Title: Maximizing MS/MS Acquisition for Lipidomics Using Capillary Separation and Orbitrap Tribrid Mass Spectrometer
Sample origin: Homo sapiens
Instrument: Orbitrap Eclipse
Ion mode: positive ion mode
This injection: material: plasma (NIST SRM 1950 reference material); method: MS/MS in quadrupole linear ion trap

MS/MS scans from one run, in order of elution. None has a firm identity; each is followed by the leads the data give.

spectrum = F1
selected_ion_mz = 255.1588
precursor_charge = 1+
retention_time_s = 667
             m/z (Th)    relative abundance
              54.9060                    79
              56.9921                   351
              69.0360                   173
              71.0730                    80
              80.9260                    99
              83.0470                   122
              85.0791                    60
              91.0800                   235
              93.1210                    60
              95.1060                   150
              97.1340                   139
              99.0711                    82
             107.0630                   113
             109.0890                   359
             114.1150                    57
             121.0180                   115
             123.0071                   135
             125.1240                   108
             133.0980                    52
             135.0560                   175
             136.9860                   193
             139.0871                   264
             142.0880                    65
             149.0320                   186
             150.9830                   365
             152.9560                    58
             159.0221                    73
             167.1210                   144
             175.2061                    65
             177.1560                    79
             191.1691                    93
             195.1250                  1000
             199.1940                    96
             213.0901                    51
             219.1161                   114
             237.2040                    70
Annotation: Ion formula probably C14H23O4+. This ion alone may not settle the call. Much of the strong signal is not assigned to this ion.

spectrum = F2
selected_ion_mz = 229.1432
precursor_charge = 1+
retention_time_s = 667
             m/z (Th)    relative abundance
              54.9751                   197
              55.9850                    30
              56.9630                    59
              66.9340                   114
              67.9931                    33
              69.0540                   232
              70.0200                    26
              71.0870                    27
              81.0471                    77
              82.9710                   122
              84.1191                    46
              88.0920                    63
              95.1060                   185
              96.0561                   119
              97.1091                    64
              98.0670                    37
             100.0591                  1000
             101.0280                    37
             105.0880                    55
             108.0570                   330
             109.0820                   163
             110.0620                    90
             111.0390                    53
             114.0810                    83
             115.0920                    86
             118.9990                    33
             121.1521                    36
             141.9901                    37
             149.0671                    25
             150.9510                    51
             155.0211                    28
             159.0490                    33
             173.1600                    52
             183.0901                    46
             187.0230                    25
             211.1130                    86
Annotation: Ion formula probably C12H21O4+. This ion alone may not settle the call. Much of the strong signal is not assigned to this ion.

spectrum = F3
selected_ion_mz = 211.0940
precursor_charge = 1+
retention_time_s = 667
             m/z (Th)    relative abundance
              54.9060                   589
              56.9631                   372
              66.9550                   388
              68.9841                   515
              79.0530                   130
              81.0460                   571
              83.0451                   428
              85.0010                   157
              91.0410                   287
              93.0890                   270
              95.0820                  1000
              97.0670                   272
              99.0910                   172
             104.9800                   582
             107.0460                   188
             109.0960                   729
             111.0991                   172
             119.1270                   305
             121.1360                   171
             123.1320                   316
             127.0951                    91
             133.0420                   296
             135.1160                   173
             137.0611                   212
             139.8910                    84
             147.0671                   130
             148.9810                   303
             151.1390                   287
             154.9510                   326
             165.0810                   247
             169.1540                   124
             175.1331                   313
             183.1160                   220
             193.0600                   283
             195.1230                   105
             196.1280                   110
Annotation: Ion formula probably C9H16NaO4+. Much of the strong signal is not assigned to this ion.

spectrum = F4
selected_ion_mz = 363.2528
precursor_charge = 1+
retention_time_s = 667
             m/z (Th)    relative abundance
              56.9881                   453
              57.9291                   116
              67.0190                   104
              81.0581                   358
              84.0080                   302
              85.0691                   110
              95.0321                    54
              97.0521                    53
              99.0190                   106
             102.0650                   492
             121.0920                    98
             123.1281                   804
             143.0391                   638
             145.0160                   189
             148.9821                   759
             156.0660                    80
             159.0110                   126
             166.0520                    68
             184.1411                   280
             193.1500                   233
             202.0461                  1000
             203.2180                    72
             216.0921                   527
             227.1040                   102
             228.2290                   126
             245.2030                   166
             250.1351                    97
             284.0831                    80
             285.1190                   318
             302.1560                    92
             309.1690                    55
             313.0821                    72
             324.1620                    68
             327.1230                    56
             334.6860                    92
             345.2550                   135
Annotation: Ion formula probably C22H35O4+. A better scan would help confirm this. Much of the strong signal is not assigned to this ion.

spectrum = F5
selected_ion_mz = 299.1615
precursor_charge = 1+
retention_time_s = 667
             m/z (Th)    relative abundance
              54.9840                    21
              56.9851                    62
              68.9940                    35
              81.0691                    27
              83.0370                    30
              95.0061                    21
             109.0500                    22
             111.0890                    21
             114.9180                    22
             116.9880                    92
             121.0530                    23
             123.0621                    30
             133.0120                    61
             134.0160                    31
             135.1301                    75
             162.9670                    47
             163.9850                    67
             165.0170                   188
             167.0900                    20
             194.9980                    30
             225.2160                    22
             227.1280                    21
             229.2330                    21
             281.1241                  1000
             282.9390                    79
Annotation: Ion formula probably C17H24NaO3+. This ion alone may not settle the call. Much of the strong signal is not assigned to this ion.

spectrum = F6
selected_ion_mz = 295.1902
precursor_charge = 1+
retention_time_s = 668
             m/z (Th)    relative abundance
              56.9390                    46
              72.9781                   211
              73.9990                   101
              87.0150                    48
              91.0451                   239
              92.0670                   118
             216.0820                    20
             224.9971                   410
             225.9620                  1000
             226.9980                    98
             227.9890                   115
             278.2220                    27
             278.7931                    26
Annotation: Likely siloxane background ion. A better scan would help confirm this.

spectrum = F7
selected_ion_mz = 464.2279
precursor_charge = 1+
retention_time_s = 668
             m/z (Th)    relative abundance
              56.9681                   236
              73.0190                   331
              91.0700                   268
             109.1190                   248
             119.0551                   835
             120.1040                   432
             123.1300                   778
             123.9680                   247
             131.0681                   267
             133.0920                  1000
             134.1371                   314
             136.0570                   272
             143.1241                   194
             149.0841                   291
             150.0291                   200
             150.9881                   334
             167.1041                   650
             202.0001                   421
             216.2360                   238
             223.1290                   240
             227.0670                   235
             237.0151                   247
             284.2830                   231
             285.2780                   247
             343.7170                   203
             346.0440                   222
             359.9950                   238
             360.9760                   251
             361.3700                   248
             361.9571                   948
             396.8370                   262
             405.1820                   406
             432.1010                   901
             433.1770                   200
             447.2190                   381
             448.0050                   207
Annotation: Ion formula probably C24H34NO8+. This ion alone may not settle the call. Much of the strong signal is not assigned to this ion.

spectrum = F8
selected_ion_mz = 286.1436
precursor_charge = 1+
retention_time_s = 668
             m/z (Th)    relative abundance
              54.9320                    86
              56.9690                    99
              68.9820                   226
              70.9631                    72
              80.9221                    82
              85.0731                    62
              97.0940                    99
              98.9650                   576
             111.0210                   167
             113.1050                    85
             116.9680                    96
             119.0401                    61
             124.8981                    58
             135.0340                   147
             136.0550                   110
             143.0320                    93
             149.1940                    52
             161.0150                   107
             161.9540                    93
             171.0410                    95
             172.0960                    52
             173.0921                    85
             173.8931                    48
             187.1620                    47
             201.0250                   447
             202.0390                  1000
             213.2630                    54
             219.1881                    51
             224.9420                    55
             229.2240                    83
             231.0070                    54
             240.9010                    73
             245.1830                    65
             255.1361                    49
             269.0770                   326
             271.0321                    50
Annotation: Composition C17H20NO3+; not identified further. A better scan would help confirm this. Much of the strong signal is not assigned to this ion.

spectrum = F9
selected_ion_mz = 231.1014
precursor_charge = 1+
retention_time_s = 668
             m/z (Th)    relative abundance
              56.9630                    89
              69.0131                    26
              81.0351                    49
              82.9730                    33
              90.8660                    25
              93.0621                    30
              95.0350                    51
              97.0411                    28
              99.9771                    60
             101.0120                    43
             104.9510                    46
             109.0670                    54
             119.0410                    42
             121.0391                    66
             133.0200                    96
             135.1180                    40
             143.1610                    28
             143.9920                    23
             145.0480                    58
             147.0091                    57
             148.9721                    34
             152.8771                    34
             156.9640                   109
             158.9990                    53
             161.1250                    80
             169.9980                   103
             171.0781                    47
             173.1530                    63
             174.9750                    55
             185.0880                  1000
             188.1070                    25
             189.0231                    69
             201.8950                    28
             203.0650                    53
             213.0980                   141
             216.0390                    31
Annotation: No formula scored well. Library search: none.

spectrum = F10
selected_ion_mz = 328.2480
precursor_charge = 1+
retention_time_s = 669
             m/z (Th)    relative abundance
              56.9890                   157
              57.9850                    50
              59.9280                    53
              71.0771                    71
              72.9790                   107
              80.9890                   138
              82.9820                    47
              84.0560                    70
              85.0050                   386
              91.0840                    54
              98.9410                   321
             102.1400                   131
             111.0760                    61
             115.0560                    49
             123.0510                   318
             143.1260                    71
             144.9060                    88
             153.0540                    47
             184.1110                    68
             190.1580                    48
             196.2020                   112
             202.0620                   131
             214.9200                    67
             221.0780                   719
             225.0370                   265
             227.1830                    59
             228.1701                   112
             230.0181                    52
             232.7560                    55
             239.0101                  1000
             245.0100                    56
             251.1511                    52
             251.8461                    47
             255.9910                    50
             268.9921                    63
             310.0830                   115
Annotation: Ion formula probably C18H34NO4+. This ion alone may not settle the call. Much of the strong signal is not assigned to this ion.

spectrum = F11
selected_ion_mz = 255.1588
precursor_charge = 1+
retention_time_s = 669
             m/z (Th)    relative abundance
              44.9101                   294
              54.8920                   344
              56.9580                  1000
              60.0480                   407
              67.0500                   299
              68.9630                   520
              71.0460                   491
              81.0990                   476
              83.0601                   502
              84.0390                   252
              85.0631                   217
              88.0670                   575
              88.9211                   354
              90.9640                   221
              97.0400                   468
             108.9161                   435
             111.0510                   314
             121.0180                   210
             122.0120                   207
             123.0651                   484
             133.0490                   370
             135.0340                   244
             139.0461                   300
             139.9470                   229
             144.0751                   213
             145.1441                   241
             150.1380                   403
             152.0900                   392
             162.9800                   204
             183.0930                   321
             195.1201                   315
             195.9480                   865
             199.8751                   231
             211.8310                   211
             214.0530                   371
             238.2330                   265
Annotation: No formula scored well. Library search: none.

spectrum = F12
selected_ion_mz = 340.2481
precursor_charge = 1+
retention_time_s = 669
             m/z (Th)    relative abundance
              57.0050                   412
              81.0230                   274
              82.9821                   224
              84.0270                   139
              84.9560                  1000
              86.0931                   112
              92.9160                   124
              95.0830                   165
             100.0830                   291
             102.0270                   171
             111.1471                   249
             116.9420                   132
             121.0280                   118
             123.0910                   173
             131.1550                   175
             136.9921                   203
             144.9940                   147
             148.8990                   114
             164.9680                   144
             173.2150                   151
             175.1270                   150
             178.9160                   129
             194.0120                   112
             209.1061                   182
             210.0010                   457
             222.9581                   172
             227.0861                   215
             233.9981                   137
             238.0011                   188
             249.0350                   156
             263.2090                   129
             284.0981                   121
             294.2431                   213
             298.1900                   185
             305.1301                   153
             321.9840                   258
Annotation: Ion formula probably C19H34NO4+.

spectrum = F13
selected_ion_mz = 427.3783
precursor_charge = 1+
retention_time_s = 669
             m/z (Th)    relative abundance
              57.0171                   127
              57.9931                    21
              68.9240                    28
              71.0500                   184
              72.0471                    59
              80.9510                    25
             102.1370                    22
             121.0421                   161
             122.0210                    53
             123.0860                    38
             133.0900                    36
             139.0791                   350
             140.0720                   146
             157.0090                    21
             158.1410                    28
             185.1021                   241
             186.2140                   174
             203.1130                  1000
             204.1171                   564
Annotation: Composition C26H51O4+; not identified further. A better scan would help confirm this. Much of the strong signal is not assigned to this ion.

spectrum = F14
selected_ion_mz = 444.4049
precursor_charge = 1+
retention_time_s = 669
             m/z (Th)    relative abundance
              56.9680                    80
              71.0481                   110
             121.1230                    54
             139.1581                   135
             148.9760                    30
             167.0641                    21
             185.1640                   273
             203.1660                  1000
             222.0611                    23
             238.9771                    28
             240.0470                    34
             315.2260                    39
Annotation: Ion formula probably C26H54NO4+.
Peak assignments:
  71.0481 C4H7O+
  203.1660 C14H21N+•

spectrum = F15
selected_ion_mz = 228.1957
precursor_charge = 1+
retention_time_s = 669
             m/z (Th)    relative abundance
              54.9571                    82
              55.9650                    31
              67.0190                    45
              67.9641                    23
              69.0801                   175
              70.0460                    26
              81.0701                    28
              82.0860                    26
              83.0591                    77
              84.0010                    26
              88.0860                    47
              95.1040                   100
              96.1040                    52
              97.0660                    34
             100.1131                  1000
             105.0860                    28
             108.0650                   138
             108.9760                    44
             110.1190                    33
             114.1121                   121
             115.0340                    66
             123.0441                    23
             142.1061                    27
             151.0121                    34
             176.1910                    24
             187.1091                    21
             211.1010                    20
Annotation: Ion formula probably C13H26NO2+.

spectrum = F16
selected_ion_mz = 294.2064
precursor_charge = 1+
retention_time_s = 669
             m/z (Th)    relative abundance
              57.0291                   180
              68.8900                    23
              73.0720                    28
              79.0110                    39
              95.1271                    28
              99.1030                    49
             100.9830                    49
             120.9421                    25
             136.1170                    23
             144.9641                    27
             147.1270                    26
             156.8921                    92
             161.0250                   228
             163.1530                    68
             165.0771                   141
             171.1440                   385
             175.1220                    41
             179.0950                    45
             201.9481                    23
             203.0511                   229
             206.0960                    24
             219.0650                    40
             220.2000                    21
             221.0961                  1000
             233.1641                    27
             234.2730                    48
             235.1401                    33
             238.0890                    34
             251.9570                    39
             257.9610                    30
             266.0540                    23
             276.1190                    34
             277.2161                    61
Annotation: Ion formula probably C17H28NO3+. Much of the strong signal is not assigned to this ion.
